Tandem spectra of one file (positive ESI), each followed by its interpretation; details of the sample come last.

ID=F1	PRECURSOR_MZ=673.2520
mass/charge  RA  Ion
181.050  1000  C9H9O4+
313.096  229
151.043  215
137.060  156  C8H9O2+
314.100  152  C14H18O8+•
343.098  112
670.301  107
151.025  100
153.063  100
670.370  100
671.276  98
123.049  91
344.111  84
290.070  82
290.048  77
317.125  70
373.993  70
589.186  70
359.682  68
199.061  65
331.152  65  C19H23O5+
366.968  63
$$$$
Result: C34H41O14+; most likely C34H40O14 as [M+H]+. No structure assigned. A better scan would help confirm this. Confidence 0.77. Eluted at 201 s.

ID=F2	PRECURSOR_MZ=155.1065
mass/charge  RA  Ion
155.105  1000  C9H15O2+ precursor
95.085  503  C7H11+
109.101  494  C8H13+
99.080  331  C6H11O+
137.093  273
119.086  270  C9H11+
85.027  141
127.115  138
131.056  101
93.069  89  C7H9+
124.047  86
136.930  83
86.033  71
113.057  68
96.089  64
113.097  64  C7H13O+
140.988  64
151.007  52
131.998  49
$$$$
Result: C9H15O2+; most likely C9H14O2 as [M+H]+. No structure assigned. Likely class: Lactones. A better scan would help confirm this. Confidence 0.92. Eluted at 202 s.
Structure candidates for C9H14O2 [M+H]+, most likely first: Octahydrocoumarin, trans-(-)-, O=C1CCC2CCCCC2O1: 0.30 | 5-pent-1-enyloxolan-2-one, CCCC=CC1CCC(=O)O1: 0.16 | 5-(3-methylbut-1-enyl)oxolan-2-one, CC(C)C=CC1CCC(=O)O1: 0.04 | 5-(2,2-dimethylcyclopropyl)oxolan-2-one, CC1(C)CC1C1CCC(=O)O1: 0.03 | other: 0.47

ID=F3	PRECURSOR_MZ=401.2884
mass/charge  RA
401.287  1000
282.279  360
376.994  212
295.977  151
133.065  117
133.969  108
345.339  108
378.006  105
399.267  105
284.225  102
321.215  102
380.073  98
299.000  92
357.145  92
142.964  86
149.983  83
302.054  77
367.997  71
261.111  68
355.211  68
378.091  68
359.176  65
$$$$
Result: Ion formula probably C20H42NaO6+. Another ion of the same compound would help confirm this. Eluted at 342 s.

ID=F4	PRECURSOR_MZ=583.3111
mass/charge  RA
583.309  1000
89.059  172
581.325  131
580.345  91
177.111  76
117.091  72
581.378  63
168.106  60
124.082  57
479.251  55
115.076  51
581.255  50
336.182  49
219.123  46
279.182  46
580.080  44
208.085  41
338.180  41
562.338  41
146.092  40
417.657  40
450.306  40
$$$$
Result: Ion formula probably C28H48NaO11+. Another ion of the same compound would help confirm this. Eluted at 288 s.

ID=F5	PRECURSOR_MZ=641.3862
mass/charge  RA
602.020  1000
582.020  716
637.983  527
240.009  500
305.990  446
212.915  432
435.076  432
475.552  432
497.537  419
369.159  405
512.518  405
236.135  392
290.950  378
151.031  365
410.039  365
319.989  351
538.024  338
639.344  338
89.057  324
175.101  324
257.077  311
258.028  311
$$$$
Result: Ion formula probably C34H57O11+. A better scan would help confirm this. Some main peaks are unassigned, so the spectrum may be mixed. Eluted at 205 s.

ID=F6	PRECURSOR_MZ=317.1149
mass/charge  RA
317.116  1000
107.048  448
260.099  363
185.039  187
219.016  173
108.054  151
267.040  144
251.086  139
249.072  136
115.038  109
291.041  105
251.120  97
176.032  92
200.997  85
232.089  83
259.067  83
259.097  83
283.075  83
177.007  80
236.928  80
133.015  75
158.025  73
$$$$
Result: Composition C19H18NaO3+; not identified further. Another ion of the same compound would help confirm this. Eluted at 209 s.

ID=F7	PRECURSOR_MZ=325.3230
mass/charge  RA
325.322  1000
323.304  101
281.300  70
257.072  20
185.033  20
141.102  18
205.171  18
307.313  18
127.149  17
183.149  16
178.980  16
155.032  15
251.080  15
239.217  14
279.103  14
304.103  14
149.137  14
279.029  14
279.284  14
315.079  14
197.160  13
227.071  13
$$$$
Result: Ion formula probably C20H41N2O+. A better scan would help confirm this. Eluted at 343 s.

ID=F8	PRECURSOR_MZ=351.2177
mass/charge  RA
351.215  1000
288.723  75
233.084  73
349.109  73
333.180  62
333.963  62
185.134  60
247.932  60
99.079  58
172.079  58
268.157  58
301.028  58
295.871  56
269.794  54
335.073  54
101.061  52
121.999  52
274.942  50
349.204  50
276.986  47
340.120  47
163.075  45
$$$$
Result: Ion formula probably C20H31O5+. A better scan would help confirm this. Eluted at 214 s.

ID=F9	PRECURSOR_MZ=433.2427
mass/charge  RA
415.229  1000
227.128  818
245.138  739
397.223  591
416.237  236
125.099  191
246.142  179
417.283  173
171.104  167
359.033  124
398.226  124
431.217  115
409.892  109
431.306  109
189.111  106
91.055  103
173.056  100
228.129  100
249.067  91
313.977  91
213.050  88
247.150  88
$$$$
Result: Composition C21H37O9+; not identified further. A better scan would help confirm this. Eluted at 250 s.

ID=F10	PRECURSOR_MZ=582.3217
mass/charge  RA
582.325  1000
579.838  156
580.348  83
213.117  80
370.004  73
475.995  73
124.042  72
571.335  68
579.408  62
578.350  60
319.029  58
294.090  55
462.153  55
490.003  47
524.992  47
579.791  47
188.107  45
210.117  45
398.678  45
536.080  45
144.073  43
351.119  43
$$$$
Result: Ion formula probably C28H49NNaO10+. Another ion of the same compound would help confirm this. Eluted at 204 s.

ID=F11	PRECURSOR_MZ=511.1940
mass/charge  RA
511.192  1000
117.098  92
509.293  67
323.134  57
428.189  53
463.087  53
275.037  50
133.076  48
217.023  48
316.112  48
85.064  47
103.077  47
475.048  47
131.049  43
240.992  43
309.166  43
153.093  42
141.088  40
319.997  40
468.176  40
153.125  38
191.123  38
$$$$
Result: Ion formula probably C26H32NaO9+. A better scan would help confirm this. Eluted at 227 s.

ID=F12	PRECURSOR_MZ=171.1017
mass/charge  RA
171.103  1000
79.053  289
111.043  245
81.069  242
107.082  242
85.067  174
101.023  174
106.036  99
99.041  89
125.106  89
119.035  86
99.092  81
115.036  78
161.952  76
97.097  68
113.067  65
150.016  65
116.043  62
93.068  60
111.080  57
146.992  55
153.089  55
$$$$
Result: Losses from the precursor: C2H4O2 to 111.080. Fragments with one fitting formula: 111.080 C7H11O+, 101.023 C4H5O3+, 99.092 C5H11N2+, 81.069 C6H9+. Eluted at 231 s.

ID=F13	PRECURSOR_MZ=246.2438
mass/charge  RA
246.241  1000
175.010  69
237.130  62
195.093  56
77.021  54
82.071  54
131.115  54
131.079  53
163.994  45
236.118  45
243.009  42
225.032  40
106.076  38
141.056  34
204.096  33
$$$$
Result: Ion formula probably C14H32NO2+. A better scan would help confirm this. Eluted at 235 s.

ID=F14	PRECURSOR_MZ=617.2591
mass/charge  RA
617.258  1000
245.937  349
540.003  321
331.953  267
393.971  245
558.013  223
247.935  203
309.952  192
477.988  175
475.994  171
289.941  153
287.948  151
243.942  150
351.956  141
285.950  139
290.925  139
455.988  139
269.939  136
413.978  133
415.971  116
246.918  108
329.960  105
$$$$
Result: Ion formula probably C30H42NaO12+. A better scan would help confirm this. Some main peaks are unassigned, so the spectrum may be mixed. Eluted at 207 s.

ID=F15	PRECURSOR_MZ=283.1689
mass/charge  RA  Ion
107.049  1000  C7H7O+
283.171  195  C19H23O2+ precursor
189.132  134
108.053  110
192.094  101
223.064  101
123.045  90
211.121  85
77.032  79
148.085  79
183.100  74
133.065  68  C9H9O+
260.078  68
209.078  66
187.108  63
183.025  60
281.187  60
130.066  58
235.093  58
143.089  55
190.125  55
199.072  55
$$$$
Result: Ion formula probably C19H23O2+. Confidence 0.64. Eluted at 208 s.

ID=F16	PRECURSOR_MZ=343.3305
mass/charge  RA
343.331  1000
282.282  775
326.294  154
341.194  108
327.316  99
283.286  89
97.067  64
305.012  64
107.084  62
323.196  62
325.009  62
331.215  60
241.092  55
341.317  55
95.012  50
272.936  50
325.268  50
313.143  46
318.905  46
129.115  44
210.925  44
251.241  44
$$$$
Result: Composition C20H43N2O2+; not identified further. A better scan would help confirm this. Eluted at 338 s.

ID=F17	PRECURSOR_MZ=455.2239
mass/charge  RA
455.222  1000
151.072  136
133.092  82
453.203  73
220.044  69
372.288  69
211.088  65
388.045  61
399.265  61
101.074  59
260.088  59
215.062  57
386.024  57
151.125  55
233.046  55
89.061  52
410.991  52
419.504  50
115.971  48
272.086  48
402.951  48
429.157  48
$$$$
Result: Ion formula probably C21H36NaO9+. A better scan would help confirm this. Eluted at 248 s.

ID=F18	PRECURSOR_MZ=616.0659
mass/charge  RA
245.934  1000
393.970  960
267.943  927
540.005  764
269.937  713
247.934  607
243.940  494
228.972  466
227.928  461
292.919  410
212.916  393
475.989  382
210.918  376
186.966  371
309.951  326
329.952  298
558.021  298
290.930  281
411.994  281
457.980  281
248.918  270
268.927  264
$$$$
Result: Reads as inorganic or metal-containing ion. Confidence 0.65. Eluted at 296 s.

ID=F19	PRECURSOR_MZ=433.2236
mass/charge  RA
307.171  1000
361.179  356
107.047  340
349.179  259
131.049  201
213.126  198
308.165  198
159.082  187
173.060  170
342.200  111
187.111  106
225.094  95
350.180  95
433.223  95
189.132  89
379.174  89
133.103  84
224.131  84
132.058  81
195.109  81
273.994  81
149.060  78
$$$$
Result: Ion formula probably C24H33O7+. A better scan would help confirm this. Eluted at 207 s.

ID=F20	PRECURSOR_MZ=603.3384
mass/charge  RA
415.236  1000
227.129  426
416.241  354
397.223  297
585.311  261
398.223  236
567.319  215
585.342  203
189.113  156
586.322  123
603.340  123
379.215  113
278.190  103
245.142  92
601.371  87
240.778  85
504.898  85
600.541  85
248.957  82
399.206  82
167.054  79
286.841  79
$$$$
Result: Ion formula probably C30H51O12+. Another ion of the same compound would help confirm this. Eluted at 303 s.

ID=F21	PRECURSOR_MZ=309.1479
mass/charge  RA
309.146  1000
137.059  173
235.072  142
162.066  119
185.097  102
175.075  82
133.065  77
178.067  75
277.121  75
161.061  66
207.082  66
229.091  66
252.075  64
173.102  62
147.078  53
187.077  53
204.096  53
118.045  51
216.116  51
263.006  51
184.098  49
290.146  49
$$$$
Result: Composition C20H21O3+; not identified further. A better scan would help confirm this. Eluted at 277 s.

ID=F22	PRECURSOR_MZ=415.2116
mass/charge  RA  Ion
119.085  1000  C9H11+
415.213  162  C24H31O6+ precursor
135.082  142
281.140  100
120.089  73
413.280  51
305.235  46
251.961  44
326.130  42
348.166  42
260.993  39
363.073  39
395.048  38
272.127  37
301.097  35
91.055  34
352.934  34
297.079  33
385.062  33
107.086  32
135.006  32
343.208  32
$$$$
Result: C24H31O6+; most likely C24H30O6 as [M+H]+. No structure assigned. Confidence 0.80. Eluted at 302 s.
